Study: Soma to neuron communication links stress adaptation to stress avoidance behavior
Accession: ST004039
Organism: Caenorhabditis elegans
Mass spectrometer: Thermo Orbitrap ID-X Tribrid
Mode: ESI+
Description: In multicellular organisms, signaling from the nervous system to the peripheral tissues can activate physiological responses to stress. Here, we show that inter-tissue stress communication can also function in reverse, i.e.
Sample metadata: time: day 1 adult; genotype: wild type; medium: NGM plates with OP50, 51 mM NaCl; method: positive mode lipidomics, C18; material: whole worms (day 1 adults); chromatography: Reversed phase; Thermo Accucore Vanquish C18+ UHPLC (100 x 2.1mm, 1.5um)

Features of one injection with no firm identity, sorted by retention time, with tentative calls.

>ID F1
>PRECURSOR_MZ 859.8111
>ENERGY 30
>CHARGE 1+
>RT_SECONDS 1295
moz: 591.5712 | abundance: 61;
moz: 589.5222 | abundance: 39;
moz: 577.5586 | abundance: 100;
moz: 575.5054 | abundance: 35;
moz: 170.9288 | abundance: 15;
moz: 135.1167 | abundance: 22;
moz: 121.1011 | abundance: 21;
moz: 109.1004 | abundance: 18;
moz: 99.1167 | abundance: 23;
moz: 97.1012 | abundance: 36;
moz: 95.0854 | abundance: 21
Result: Best ion formula, uncertain: C56H107O5+. A better scan would help confirm this. Confidence 0.86.
Annotated peaks: m/z 591.5712 C39H75O3+; m/z 135.1167 C10H15+; m/z 121.1011 C9H13+; m/z 109.1004 C8H13+; m/z 99.1167 C7H15+; m/z 97.1012 C7H13+; m/z 95.0854 C7H11+

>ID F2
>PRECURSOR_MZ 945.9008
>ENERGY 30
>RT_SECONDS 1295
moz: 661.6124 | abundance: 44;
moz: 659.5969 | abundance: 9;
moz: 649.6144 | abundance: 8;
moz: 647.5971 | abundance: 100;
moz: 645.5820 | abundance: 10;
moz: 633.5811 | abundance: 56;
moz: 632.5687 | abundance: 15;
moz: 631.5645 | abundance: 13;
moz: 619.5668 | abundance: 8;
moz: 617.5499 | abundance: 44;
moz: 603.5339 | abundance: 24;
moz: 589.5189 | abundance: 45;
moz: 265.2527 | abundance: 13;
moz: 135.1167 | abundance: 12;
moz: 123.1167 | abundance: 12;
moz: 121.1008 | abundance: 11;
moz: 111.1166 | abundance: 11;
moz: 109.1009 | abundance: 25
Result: Best ion formula, uncertain: C61H118NO5+. The spectrum may be mixed.

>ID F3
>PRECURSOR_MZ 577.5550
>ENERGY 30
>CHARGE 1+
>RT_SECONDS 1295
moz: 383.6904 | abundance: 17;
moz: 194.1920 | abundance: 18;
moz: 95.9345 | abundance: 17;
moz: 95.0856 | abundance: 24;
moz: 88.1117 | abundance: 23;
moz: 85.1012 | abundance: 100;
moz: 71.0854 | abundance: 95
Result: Best ion formula, uncertain: C38H73O3+. Confidence 0.64.
Ranked candidates for C38H74O4 [M+H-H2O]+: 0.19 Glycol distearate, CCCCCCCCCCCCCCCCCC(=O)OCCOC(=O)CCCCCCCCCCCCCCCCC; 0.81 none of these
Annotated peaks: m/z 95.0856 C7H11+; m/z 85.1012 C6H13+; m/z 71.0854 C5H11+

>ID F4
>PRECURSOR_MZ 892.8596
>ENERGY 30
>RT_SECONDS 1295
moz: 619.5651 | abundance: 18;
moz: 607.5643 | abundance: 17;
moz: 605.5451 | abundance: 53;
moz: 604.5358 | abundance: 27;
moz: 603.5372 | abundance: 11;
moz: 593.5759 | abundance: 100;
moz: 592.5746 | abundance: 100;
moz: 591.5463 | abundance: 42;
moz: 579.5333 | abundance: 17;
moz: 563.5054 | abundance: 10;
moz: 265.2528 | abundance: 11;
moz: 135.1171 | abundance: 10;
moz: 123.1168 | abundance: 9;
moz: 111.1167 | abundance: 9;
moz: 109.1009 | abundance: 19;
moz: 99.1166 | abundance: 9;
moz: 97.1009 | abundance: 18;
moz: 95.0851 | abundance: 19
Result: Composition C57H112NO5+; not identified further. The selected precursor is its M+2 isotope peak.

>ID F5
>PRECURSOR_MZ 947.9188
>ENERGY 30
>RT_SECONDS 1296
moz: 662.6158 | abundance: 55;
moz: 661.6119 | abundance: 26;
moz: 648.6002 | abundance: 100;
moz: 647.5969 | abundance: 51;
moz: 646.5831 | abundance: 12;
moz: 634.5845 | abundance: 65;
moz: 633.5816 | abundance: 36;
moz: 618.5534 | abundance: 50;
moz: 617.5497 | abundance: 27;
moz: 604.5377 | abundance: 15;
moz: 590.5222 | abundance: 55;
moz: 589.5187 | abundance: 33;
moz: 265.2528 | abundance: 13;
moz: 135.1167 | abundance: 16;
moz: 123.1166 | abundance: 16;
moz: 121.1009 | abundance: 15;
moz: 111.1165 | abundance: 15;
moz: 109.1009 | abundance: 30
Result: Small ions: 135.1167 C10H15+, 123.1166 C9H15+, 121.1009 C9H13+, 111.1165 C8H15+, 109.1009 C8H13+. The spectrum may be mixed.

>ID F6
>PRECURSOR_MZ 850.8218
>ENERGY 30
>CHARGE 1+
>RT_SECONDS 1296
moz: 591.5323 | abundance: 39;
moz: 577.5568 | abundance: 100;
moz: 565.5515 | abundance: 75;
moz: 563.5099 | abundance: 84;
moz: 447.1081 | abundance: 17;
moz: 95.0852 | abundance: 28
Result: Best ion formula, uncertain: C54H108NO5+.

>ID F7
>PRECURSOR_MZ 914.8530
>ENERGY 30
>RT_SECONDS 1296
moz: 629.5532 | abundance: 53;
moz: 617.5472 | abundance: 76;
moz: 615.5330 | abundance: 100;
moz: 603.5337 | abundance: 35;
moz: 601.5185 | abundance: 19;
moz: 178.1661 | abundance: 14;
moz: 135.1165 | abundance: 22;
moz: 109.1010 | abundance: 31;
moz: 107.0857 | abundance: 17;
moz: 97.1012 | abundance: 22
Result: Best ion formula, uncertain: C59H112NO5+.
Annotated peaks: m/z 615.5330 C40H71O4+; m/z 603.5337 C39H71O4+; m/z 601.5185 C39H69O4+; m/z 135.1165 C10H15+; m/z 109.1010 C8H13+; m/z 107.0857 C8H11+; m/z 97.1012 C7H13+

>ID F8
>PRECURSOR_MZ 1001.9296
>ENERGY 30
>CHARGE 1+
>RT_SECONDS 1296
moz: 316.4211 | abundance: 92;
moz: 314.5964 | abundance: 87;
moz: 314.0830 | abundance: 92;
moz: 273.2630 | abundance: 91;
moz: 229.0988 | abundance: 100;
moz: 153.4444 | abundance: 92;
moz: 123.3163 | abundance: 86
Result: Best ion formula, uncertain: C64H122NO6+. The selected precursor is its M+1 isotope peak.
